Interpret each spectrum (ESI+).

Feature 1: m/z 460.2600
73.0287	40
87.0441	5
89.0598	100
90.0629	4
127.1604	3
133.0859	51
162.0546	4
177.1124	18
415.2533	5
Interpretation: Fragments with one fitting formula: 89.0598 C4H9O2+, 73.0287 C3H5O2+. Commonly read as 89.0598 (polyethylene glycol unit), though other structures fit. Formula: undetermined. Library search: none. Retention 540 s.

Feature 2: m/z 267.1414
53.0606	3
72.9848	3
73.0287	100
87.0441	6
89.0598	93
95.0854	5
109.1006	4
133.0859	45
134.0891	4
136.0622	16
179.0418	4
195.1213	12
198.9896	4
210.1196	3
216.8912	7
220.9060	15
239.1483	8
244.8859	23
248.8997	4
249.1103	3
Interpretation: Fragments with one fitting formula: 89.0598 C4H9O2+, 87.0441 C4H7O2+, 73.0287 C3H5O2+. Commonly read as 89.0598 (polyethylene glycol unit), though other structures fit. Formula: undetermined. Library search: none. Retention 540 s.

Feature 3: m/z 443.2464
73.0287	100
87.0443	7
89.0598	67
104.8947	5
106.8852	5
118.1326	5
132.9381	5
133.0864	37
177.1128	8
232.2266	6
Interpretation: Likely formula C19H38O11 ([M+H]+, ion C19H39O11+). Retention 502 s.
Peak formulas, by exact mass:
73.0287 C3H5O2+
87.0443 C4H7O2+
89.0598 C4H9O2+
133.0864 C6H13O3+
177.1128 C8H17O4+
Structure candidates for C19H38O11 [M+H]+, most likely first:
O=COCCOCCOCCOCCOCCOCCOCCOCCOCCO (in silico) (0.17)
O=C(O)CCOCCOCCOCCOCCOCCOCCOCCOCCO (0.05)
not listed (0.78)

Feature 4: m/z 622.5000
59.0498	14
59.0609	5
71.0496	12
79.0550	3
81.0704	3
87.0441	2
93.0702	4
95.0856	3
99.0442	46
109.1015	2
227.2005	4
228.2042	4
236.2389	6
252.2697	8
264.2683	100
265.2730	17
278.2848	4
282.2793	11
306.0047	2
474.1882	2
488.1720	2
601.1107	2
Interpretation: Best ion formula, uncertain: C35H69NNaO6+. This ion alone may not settle the call. Retention 399 s.
Peak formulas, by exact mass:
59.0498 C3H7O+
71.0496 C4H7O+
99.0442 C5H7O2+
227.2005 C14H27O2+
236.2389 C16H30N+
252.2697 C17H34N+
278.2848 C19H36N+
282.2793 C18H36NO+

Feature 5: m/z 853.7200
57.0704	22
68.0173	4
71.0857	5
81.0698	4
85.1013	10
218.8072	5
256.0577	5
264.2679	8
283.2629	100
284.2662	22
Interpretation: Fragments with one fitting formula: 85.1013 C6H13+, 71.0857 C5H11+, 57.0704 C4H9+. Formula: undetermined. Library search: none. Retention 456 s.

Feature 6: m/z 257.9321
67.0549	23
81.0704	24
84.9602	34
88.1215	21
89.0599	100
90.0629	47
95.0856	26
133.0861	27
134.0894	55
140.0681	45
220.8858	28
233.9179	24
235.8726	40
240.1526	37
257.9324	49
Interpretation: Formula: undetermined. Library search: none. Retention 493 s.

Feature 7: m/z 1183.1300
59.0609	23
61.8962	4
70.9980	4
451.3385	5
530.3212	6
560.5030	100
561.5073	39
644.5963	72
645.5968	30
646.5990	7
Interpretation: Best ion formula, uncertain: C77H148NO6+. Much of the strong signal is not assigned to this ion. Retention 423 s.

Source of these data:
Organism: Homo sapiens
Instrument: Q Exactive
Sample: method: C18 reverse phase, positive ESI, Q Exactive; time: day 6; extract: ethanol-water (9:1); material: feces
